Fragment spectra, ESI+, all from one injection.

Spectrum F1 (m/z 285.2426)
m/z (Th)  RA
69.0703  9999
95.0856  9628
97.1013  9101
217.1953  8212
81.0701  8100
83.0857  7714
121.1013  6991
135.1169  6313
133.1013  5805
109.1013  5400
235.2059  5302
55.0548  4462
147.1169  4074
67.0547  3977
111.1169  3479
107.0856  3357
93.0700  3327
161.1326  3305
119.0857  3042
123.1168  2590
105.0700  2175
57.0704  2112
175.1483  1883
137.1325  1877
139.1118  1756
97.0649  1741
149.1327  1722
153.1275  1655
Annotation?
Composition C17H33O3+; not identified further. Estimated probability 1.00. Eluted at 321 s.
Peak assignments: 55.0548 = C4H7+; 57.0704 = C4H9+; 67.0547 = C5H7+; 69.0703 = C5H9+; 81.0701 = C6H9+; 83.0857 = C6H11+; 93.0700 = C7H9+; 95.0856 = C7H11+; 97.0649 = C6H9O+; 97.1013 = C7H13+; 105.0700 = C8H9+; 107.0856 = C8H11+; 109.1013 = C8H13+; 111.1169 = C8H15+; 119.0857 = C9H11+; 123.1168 = C9H15+; 137.1325 = C10H17+; 139.1118 = C9H15O+; 149.1327 = C11H17+; 153.1275 = C10H17O+; 217.1953 = C16H25+; 235.2059 = C16H27O+

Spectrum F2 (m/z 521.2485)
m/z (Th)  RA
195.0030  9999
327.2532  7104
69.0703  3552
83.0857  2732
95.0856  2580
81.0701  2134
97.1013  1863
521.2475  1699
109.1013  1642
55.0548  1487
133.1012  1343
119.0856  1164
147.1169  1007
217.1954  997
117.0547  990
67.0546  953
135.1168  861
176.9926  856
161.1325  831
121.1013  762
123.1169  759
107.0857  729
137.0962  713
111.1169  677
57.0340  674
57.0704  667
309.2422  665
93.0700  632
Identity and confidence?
By mass alone: 161.1325 C12H17+, 137.0962 C9H13O+, 123.1169 C9H15+, 119.0856 C9H11+, 117.0547 C5H9O3+, 111.1169 C8H15+, 109.1013 C8H13+, 107.0857 C8H11+, 97.1013 C7H13+, 95.0856 C7H11+, 93.0700 C7H9+, 83.0857 C6H11+, 81.0701 C6H9+, 69.0703 C5H9+, 67.0546 C5H7+, 57.0704 C4H9+, 57.0340 C3H5O+. Tentative formulas, best first: C22H43NaO10P+ (score 0.09, explains 95%). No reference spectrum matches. Eluted at 322 s.

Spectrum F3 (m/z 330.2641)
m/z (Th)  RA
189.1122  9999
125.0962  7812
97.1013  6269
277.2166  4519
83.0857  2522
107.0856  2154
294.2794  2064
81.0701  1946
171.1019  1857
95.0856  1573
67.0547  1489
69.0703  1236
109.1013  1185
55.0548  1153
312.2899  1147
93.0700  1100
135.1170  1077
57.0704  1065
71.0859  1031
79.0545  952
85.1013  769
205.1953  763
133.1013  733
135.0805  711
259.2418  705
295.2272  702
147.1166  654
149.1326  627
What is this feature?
Likely formula C18H32O4 ([M+NH4]+, ion C18H36NO4+). Estimated probability 0.71. Eluted at 323 s.
Structure candidates for C18H32O4 [M+NH4]+, most likely first: 9-[(Z)-non-2-enoxy]-9-oxononanoic acid, CCCCCCC=CCOC(=O)CCCCCCCC(=O)O (0.49); none of these (0.51)
Peak assignments: 55.0548 = C4H7+; 57.0704 = C4H9+; 67.0547 = C5H7+; 69.0703 = C5H9+; 71.0859 = C5H11+; 79.0545 = C6H7+; 81.0701 = C6H9+; 83.0857 = C6H11+; 85.1013 = C6H13+; 93.0700 = C7H9+; 95.0856 = C7H11+; 97.1013 = C7H13+; 107.0856 = C8H11+; 109.1013 = C8H13+; 125.0962 = C8H13O+; 135.0805 = C9H11O+; 149.1326 = C11H17+; 171.1019 = C9H15O3+; 189.1122 = C9H17O4+; 205.1953 = C15H25+; 277.2166 = C18H29O2+; 295.2272 = C18H31O3+

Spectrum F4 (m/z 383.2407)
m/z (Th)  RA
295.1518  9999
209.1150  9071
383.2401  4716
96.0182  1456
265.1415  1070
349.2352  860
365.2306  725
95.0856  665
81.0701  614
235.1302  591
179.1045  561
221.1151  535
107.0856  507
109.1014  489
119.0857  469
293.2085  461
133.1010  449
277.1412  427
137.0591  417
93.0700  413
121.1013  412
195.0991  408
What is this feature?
By mass alone: 107.0856 C8H11+, 95.0856 C7H11+, 81.0701 C6H9+. Tentative formulas, best first: C19H36NaO6+ (score 0.47, explains 94%). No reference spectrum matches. Eluted at 324 s.

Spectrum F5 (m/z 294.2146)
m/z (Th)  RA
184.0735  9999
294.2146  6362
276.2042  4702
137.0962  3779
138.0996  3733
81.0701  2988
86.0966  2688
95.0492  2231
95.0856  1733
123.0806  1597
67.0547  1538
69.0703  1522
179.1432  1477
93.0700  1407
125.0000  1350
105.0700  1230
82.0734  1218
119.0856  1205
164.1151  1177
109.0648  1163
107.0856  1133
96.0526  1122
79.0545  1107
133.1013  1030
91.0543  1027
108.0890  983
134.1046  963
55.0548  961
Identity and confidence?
Neutral losses: H2O to 276.2042. By mass alone: 95.0856 C7H11+, 93.0700 C7H9+, 91.0543 C7H7+, 86.0966 C5H12N+, 81.0701 C6H9+, 79.0545 C6H7+, 69.0703 C5H9+, 67.0547 C5H7+. No formula scored well. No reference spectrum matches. Eluted at 325 s.

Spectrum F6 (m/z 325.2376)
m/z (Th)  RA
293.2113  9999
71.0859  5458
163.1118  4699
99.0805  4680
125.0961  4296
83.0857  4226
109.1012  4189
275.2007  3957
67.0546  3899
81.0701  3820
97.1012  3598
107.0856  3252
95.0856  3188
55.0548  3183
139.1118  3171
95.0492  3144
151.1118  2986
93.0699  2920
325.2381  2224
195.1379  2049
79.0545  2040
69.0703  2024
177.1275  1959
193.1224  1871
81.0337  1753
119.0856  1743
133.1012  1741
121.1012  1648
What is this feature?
A weak lead: FA 18:3;O2 methyl ester, C19H32O4, [M+H]+. Estimated probability 0.52. Eluted at 327 s.
Peak assignments: 55.0548 = C4H7+; 67.0546 = C5H7+; 69.0703 = C5H9+; 71.0859 = C5H11+; 79.0545 = C6H7+; 81.0337 = C5H5O+; 81.0701 = C6H9+; 83.0857 = C6H11+; 93.0699 = C7H9+; 95.0492 = C6H7O+; 95.0856 = C7H11+; 97.1012 = C7H13+; 99.0805 = C6H11O+; 107.0856 = C8H11+; 109.1012 = C8H13+; 119.0856 = C9H11+; 125.0961 = C8H13O+; 139.1118 = C9H15O+; 151.1118 = C10H15O+; 163.1118 = C11H15O+; 177.1275 = C12H17O+; 193.1224 = C12H17O2+; 195.1379 = C12H19O2+; 275.2007 = C18H27O2+; 293.2113 = C18H29O3+; 325.2381 = C19H33O4+ precursor

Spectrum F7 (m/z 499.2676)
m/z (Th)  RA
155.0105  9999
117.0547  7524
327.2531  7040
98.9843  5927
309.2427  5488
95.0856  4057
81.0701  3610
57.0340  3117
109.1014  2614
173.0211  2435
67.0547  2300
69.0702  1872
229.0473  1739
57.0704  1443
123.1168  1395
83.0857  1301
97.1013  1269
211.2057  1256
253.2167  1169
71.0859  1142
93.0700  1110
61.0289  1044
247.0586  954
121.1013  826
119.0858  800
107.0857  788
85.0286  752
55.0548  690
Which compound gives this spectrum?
Likely formula C22H43O10P ([M+H]+, ion C22H44O10P+). Estimated probability 0.81. Eluted at 333 s.
Peak assignments: 55.0548 = C4H7+; 57.0340 = C3H5O+; 57.0704 = C4H9+; 61.0289 = C2H5O2+; 67.0547 = C5H7+; 69.0702 = C5H9+; 71.0859 = C5H11+; 81.0701 = C6H9+; 83.0857 = C6H11+; 85.0286 = C4H5O2+; 93.0700 = C7H9+; 95.0856 = C7H11+; 97.1013 = C7H13+; 98.9843 = H4O4P+; 107.0857 = C8H11+; 109.1014 = C8H13+; 117.0547 = C5H9O3+; 119.0858 = C9H11+; 123.1168 = C9H15+; 155.0105 = C3H8O5P+; 173.0211 = C3H10O6P+; 211.2057 = C14H27O+; 229.0473 = C6H14O7P+; 247.0586 = C6H16O8P+; 253.2167 = C16H29O2+; 309.2427 = C19H33O3+; 327.2531 = C19H35O4+

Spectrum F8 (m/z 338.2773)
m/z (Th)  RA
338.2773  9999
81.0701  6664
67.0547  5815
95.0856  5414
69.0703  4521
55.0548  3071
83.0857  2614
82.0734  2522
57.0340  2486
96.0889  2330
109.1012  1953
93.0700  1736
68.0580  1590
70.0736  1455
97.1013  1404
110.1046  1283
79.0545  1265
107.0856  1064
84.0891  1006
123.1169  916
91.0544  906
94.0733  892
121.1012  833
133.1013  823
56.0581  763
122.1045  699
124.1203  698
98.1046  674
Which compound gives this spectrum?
A weak lead: MG 18:2, C21H38O4, [M+H-H2O]+. The selected precursor is its M+1 isotope peak. Estimated probability 0.65. Eluted at 334 s.

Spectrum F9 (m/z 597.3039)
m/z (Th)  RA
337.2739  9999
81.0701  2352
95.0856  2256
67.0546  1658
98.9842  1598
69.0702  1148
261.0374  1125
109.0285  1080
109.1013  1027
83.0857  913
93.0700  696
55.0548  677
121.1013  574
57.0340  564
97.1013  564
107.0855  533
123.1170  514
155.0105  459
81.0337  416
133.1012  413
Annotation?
A weak lead: LPI 18:2, C27H49O12P, [M+H]+. Estimated probability 0.59. Eluted at 335 s.
Peak assignments: 55.0548 = C4H7+; 57.0340 = C3H5O+; 67.0546 = C5H7+; 69.0702 = C5H9+; 81.0337 = C5H5O+; 81.0701 = C6H9+; 83.0857 = C6H11+; 93.0700 = C7H9+; 95.0856 = C7H11+; 97.1013 = C7H13+; 98.9842 = H4O4P+; 107.0855 = C8H11+; 109.0285 = C6H5O2+; 109.1013 = C8H13+; 123.1170 = C9H15+; 155.0105 = C3H8O5P+; 261.0374 = C6H14O9P+; 337.2739 = C21H37O3+

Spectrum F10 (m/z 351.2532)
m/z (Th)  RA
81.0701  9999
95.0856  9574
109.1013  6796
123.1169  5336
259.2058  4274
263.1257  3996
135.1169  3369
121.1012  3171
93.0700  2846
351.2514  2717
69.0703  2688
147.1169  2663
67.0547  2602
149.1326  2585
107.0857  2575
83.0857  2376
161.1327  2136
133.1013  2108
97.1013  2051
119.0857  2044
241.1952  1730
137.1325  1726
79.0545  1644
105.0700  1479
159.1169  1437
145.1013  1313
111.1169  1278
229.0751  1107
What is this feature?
A weak lead: MG 18:3;O, C21H36O5, [M+H-H2O]+. Estimated probability 0.63. Eluted at 337 s.
Peak assignments: 67.0547 = C5H7+; 69.0703 = C5H9+; 79.0545 = C6H7+; 81.0701 = C6H9+; 83.0857 = C6H11+; 93.0700 = C7H9+; 95.0856 = C7H11+; 97.1013 = C7H13+; 105.0700 = C8H9+; 107.0857 = C8H11+; 109.1013 = C8H13+; 111.1169 = C8H15+; 119.0857 = C9H11+; 123.1169 = C9H15+; 137.1325 = C10H17+; 145.1013 = C11H13+; 149.1326 = C11H17+; 159.1169 = C12H15+; 161.1327 = C12H17+; 241.1952 = C18H25+; 259.2058 = C18H27O+; 351.2514 = C21H35O4+ precursor

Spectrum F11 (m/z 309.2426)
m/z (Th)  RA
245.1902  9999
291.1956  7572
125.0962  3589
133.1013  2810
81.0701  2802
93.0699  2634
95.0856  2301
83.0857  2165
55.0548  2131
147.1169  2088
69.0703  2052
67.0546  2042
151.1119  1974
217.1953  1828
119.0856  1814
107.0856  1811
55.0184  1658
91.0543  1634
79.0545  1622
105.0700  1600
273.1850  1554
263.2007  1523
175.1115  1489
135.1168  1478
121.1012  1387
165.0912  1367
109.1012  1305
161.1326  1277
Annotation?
A weak lead: FA 17:3;O ethyl ester, C19H32O3, [M+H]+. Estimated probability 0.50. Eluted at 338 s.
Peak assignments: 55.0184 = C3H3O+; 55.0548 = C4H7+; 67.0546 = C5H7+; 69.0703 = C5H9+; 79.0545 = C6H7+; 81.0701 = C6H9+; 83.0857 = C6H11+; 91.0543 = C7H7+; 93.0699 = C7H9+; 95.0856 = C7H11+; 105.0700 = C8H9+; 107.0856 = C8H11+; 109.1012 = C8H13+; 119.0856 = C9H11+; 125.0962 = C8H13O+; 151.1119 = C10H15O+; 161.1326 = C12H17+; 165.0912 = C10H13O2+; 217.1953 = C16H25+; 245.1902 = C17H25O+; 263.2007 = C17H27O2+

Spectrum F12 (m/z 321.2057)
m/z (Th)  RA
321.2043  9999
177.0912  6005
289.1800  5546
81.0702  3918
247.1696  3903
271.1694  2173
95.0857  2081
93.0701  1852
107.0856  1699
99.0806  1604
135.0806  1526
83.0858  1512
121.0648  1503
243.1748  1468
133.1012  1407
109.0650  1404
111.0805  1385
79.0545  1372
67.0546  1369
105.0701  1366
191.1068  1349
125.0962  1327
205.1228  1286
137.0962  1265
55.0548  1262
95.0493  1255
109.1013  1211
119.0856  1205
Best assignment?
Neutral losses: CH4O to 289.1800. Tentative formulas, best first: C19H29O4+ (score 0.71, explains 100%). Top candidate: [M+H]+ of C19H28O4. Under C19H29O4+: main product ions: 289.1800 C18H25O3+, 271.1694 C18H23O2+, 247.1696 C16H23O2+, 243.1748 C17H23O+, 205.1228 C13H17O2+, 191.1068 C12H15O2+, 177.0912 C11H13O2+, 137.0962 C9H13O+, 135.0806 C9H11O+, 125.0962 C8H13O+, 121.0648 C8H9O+, 119.0856 C9H11+, 111.0805 C7H11O+, 109.1013 C8H13+, 109.0650 C7H9O+, 107.0856 C8H11+, 105.0701 C8H9+, 99.0806 C6H11O+, 95.0857 C7H11+, 95.0493 C6H7O+, 93.0701 C7H9+, 83.0858 C6H11+, 81.0702 C6H9+, 79.0545 C6H7+, 67.0546 C5H7+, 55.0548 C4H7+. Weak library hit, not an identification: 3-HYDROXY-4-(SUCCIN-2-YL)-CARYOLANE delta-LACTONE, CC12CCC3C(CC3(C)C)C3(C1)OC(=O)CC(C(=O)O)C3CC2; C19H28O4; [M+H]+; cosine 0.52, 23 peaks. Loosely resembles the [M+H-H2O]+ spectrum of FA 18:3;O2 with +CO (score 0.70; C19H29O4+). Eluted at 343 s.

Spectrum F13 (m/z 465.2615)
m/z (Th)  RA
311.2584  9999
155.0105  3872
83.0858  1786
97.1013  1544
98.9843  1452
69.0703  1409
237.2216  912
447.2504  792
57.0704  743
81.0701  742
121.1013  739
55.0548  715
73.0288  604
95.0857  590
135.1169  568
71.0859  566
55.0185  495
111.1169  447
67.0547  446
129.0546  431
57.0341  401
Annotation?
A weak lead: LPG 16:1, C22H43O9P, [M+H-H2O]+. Estimated probability 0.60. Eluted at 345 s.
Peak assignments: 55.0185 = C3H3O+; 55.0548 = C4H7+; 57.0341 = C3H5O+; 57.0704 = C4H9+; 67.0547 = C5H7+; 69.0703 = C5H9+; 71.0859 = C5H11+; 73.0288 = C3H5O2+; 81.0701 = C6H9+; 83.0858 = C6H11+; 95.0857 = C7H11+; 97.1013 = C7H13+; 98.9843 = H4O4P+; 111.1169 = C8H15+; 129.0546 = C6H9O3+; 155.0105 = C3H8O5P+; 237.2216 = C16H29O+; 311.2584 = C19H35O3+; 447.2504 = C22H40O7P+

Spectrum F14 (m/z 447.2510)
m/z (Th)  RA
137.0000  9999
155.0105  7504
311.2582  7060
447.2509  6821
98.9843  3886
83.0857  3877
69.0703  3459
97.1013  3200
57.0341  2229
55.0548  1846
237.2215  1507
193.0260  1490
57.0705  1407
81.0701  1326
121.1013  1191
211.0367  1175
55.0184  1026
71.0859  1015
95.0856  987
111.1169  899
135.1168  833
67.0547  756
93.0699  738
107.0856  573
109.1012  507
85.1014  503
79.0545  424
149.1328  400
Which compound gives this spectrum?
Tentative composition C22H40O7P+. Another ion of the same compound would help confirm this. Estimated probability 0.72. Eluted at 345 s.
Peak assignments: 55.0184 = C3H3O+; 55.0548 = C4H7+; 57.0341 = C3H5O+; 57.0705 = C4H9+; 67.0547 = C5H7+; 69.0703 = C5H9+; 71.0859 = C5H11+; 79.0545 = C6H7+; 81.0701 = C6H9+; 83.0857 = C6H11+; 85.1014 = C6H13+; 93.0699 = C7H9+; 95.0856 = C7H11+; 97.1013 = C7H13+; 98.9843 = H4O4P+; 107.0856 = C8H11+; 109.1012 = C8H13+; 111.1169 = C8H15+; 137.0000 = C3H6O4P+; 149.1328 = C11H17+; 155.0105 = C3H8O5P+; 193.0260 = C6H10O5P+; 211.0367 = C6H12O6P+; 237.2215 = C16H29O+; 311.2582 = C19H35O3+; 447.2509 = C22H40O7P+ precursor

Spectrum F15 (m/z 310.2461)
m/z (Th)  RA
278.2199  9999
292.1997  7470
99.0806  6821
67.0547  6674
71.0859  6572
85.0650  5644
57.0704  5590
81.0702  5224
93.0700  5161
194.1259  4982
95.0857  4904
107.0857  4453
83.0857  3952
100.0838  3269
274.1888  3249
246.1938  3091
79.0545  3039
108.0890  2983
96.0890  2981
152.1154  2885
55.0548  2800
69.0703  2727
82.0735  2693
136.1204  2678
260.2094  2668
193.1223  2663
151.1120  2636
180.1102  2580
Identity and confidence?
Composition C19H33O3+; not identified further. The selected precursor is its M+1 isotope peak. Estimated probability 0.97. Eluted at 345 s.

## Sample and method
Source given for the study: environmental samples
Instrument: Q Exactive
Preparation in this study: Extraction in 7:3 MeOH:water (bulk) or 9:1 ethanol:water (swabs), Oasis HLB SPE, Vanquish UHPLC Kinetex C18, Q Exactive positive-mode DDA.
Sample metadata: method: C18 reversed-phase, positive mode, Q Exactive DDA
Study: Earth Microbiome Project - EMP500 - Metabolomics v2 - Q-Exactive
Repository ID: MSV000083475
